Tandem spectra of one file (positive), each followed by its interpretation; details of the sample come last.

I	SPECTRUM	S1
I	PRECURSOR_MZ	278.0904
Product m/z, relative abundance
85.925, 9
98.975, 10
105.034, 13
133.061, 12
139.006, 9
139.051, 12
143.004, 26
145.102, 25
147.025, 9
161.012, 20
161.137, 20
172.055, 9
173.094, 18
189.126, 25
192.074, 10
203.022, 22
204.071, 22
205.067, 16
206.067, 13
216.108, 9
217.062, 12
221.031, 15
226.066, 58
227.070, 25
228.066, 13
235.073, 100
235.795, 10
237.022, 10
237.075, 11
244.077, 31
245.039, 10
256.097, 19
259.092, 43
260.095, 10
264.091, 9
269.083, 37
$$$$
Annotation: No formula scored well. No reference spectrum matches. Eluted at 211 s.

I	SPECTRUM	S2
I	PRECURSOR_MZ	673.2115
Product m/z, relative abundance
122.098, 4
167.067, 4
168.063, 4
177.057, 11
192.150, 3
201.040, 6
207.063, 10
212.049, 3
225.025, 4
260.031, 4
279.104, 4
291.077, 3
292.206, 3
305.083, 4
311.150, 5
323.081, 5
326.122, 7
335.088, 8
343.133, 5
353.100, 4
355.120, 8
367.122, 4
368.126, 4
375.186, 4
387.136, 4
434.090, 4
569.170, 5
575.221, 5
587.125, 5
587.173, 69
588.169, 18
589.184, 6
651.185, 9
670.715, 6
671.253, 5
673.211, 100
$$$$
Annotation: Best ion formula, uncertain: C31H38NaO15+. This scan alone may not settle the call. (p = 0.78). Eluted at 210 s.
Peaks: 167.067 C7H12NaO3+; 201.040 C8H9O6+; 207.063 C11H11O4+; 311.150 C16H23O6+; 367.122 C14H23O11+; 387.136 C19H24NaO7+; 673.211 precursor

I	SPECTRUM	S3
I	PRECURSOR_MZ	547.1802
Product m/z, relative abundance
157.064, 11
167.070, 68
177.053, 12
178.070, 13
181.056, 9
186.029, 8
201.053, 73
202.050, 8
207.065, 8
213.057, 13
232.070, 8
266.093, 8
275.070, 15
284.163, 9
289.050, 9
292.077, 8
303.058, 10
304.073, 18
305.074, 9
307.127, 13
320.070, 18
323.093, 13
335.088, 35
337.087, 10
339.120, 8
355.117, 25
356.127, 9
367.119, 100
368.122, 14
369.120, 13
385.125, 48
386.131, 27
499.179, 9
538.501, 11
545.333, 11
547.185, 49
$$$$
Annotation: Best ion formula, uncertain: C27H31O12+. (p = 0.61). Eluted at 210 s.
Peaks: 157.064 C11H9O+; 167.070 C9H11O3+; 177.053 C10H9O3+; 201.053 C12H9O3+; 207.065 C11H11O4+; 275.070 C18H11O3+; 323.093 C12H19O10+; 335.088 C20H15O5+; 337.087 C16H17O8+; 339.120 C20H19O5+; 355.117 C20H19O6+; 367.119 C14H23O11+; 385.125 C21H21O7+

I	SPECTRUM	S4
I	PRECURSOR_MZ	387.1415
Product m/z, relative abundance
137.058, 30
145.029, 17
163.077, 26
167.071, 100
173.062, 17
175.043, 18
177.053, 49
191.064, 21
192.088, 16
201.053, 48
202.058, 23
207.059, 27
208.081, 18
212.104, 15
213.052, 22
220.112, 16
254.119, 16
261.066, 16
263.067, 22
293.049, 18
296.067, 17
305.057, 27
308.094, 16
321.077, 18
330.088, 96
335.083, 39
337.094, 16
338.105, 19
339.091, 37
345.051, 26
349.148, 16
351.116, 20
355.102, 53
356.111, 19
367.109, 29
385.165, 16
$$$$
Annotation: Best ion formula, uncertain: C21H23O7+. This scan alone may not settle the call. Some main peaks are unassigned, so the spectrum may be mixed. Eluted at 209 s.

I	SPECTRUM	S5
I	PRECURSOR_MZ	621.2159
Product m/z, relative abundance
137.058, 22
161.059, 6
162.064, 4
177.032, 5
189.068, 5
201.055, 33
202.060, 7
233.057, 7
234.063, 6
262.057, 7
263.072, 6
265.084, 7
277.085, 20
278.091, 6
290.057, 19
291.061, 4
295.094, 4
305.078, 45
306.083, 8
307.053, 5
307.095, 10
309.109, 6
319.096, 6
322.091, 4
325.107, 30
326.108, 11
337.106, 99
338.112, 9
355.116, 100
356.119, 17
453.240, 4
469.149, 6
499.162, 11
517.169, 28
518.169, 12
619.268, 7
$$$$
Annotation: Tentatively COc1cc(C2Oc3c(OC)cc(C=CC(=O)OCC4OC(OC(C)(C)C(=O)O)C(O)C(O)C4O)cc3C2CO)ccc1O or a related isomer (C30H36O14, [M+H]+). Class: 2-arylbenzofuran flavonoids. (p = 0.56). Eluted at 214 s.
Chance of each structure for C30H36O14 [M+H]+: COc1cc(C2Oc3c(OC)cc(C=CC(=O)OCC4OC(OC(C)(C)C(=O)O)C(O)C(O)C4O)cc3C2CO)ccc1O (0.56); none of these (0.44)
Peaks: 137.058 C8H9O2+; 161.059 C10H9O2+; 189.068 C15H9+; 201.055 C12H9O3+; 233.057 C16H9O2+; 265.084 C17H13O3+; 277.085 C18H13O3+; 295.094 C18H15O4+; 305.078 C19H13O4+; 307.095 C19H15O4+; 309.109 C19H17O4+; 319.096 C20H15O4+; 325.107 C19H17O5+; 337.106 C20H17O5+; 355.116 C20H19O6+; 517.169 C26H29O11+

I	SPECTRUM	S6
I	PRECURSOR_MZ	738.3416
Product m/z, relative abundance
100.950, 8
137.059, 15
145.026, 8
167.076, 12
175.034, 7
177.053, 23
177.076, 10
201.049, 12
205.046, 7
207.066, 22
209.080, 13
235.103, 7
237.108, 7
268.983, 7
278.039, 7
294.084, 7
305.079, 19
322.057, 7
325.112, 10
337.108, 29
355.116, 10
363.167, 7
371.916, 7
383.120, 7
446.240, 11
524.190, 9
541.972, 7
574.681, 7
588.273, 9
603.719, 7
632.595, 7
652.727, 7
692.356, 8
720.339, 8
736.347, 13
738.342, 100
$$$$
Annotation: No formula scored well. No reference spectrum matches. Eluted at 220 s.

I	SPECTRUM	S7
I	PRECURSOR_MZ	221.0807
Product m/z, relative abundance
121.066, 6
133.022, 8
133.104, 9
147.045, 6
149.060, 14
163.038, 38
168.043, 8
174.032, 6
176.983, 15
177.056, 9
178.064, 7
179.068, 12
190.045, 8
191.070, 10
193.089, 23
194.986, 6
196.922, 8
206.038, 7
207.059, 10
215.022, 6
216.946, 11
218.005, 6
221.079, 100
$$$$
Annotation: Best ion formula, uncertain: C12H13O4+. Eluted at 217 s.

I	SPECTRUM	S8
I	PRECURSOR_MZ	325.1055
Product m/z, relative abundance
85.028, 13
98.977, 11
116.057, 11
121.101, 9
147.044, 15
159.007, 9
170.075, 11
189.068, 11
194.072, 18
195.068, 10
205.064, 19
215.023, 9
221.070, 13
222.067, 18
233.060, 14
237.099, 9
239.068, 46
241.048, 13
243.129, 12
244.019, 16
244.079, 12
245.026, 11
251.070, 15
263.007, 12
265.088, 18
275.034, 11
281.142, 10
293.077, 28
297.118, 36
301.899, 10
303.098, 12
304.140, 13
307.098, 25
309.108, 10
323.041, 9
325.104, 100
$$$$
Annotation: Best ion formula, uncertain: C19H17O5+. This scan alone may not settle the call. Eluted at 214 s.

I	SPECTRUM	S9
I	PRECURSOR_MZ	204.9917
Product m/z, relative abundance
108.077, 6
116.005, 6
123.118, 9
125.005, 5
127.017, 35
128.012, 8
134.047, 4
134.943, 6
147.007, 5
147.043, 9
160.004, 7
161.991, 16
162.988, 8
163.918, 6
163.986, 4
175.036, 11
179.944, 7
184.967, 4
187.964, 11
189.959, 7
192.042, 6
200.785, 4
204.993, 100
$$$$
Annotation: Ion formula C7H7Cl2N2O+; adduct and structure open. This scan alone may not settle the call. Eluted at 222 s.

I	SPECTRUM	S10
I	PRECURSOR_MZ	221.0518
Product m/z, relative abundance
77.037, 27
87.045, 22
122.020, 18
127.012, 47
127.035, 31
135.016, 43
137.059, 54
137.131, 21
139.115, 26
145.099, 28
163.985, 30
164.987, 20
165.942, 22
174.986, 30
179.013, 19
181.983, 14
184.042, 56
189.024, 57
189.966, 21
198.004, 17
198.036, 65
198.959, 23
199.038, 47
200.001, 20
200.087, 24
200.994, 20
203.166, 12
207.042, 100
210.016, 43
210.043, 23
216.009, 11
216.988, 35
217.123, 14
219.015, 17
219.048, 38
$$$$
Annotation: Mass differences fit CH4O to 189.024, C4H8 to 164.987. By mass alone: 87.045 C4H7O2+. No formula scored well. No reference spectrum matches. Eluted at 246 s.

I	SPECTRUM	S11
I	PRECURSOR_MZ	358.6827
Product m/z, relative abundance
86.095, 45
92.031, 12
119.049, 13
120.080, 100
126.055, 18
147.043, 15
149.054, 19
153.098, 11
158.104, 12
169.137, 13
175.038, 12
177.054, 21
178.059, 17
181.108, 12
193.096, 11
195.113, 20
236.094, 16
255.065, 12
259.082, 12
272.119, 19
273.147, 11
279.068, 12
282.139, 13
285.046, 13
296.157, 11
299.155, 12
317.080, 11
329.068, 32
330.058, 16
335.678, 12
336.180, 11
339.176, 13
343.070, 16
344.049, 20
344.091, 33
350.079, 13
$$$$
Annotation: By mass alone: 126.055 C6H8NO2+, 120.080 C8H10N+, 86.095 C5H12N+. Possible markers: 120.080 (phenylalanine immonium), 86.095 (leucine or isoleucine immonium). No formula scored well. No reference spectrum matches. Eluted at 218 s.

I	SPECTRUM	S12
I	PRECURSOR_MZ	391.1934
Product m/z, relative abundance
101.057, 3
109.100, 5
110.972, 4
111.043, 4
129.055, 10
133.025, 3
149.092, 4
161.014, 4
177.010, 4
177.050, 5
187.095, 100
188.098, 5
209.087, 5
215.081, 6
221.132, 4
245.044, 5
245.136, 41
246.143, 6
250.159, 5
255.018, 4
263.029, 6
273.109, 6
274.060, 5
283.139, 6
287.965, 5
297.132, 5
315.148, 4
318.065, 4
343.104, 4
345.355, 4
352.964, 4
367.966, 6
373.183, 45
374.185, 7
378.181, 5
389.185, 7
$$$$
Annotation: Best ion formula, uncertain: C18H31O9+. This scan alone may not settle the call. (p = 0.71). Eluted at 230 s.
Chance of each structure for C18H30O9 [M+H]+: CC(COC(=O)CCCCC(=O)O)OCC(C)OC(=O)CCCCC(=O)O (0.10); O=C(O)CCCCC(=O)OCCCOCCCOC(=O)CCCCC(=O)O (in silico) (0.04); none of these (0.86)
Peaks: 109.100 C8H13+; 129.055 C6H9O3+; 187.095 C9H15O4+; 245.136 C12H21O5+; 273.109 C16H17O4+; 283.139 C11H23O8+; 297.132 C15H21O6+ (C3H10O3 lost); 373.183 C18H29O8+ (H2O lost)

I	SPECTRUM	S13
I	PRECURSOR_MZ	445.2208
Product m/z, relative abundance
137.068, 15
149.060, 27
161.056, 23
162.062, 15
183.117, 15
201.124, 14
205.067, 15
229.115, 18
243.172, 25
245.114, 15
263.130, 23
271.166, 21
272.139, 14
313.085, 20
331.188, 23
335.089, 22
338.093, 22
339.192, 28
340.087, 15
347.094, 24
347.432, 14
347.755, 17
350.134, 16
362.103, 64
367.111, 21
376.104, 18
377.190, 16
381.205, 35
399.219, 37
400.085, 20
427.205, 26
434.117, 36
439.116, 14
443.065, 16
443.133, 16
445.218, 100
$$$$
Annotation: Mass differences fit H2O to 427.205, CH2O2 + H2O to 381.205. No formula scored well. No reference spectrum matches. Eluted at 222 s.

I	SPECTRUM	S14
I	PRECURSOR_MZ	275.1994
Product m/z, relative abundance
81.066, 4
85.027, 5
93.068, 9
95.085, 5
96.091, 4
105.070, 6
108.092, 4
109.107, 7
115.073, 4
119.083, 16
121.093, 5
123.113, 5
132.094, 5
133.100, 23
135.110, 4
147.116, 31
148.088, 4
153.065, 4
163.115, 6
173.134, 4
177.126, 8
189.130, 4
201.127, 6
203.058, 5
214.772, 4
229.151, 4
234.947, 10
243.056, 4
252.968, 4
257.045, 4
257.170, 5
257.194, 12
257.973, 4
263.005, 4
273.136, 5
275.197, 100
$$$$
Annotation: Best ion formula, uncertain: C18H27O2+. Eluted at 250 s.

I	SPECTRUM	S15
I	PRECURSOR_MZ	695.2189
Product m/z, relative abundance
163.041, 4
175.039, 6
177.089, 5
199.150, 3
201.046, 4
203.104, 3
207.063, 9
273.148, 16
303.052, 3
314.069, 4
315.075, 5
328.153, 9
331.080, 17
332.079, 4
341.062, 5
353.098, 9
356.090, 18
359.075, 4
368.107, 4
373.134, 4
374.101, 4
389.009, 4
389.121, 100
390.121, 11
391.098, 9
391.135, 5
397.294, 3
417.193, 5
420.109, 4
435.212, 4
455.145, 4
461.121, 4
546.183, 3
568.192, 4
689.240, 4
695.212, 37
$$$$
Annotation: Best ion formula, uncertain: C32H39O17+. (p = 0.81). Eluted at 232 s.
Peaks: 175.039 C10H7O3+; 177.089 C11H13O2+; 207.063 C11H11O4+; 273.148 C17H21O3+; 331.080 C17H15O7+; 341.062 C18H13O7+; 353.098 C20H17O6+; 359.075 C18H15O8+; 389.121 C20H21O8+; 391.098 C19H19O9+; 391.135 C20H23O8+; 435.212 C27H31O5+; 695.212 precursor

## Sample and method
Sample origin: Citrus sinensis
Mass spectrometer: maXis 4G
Study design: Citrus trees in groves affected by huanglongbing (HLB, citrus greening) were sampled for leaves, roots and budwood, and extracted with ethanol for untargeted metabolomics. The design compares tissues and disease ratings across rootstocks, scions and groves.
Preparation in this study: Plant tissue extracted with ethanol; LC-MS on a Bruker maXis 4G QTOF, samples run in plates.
Hlb disease rating: 3
Material: Roots
Genotype: rootstock: Swingle
Strain: Valencia
Dataset: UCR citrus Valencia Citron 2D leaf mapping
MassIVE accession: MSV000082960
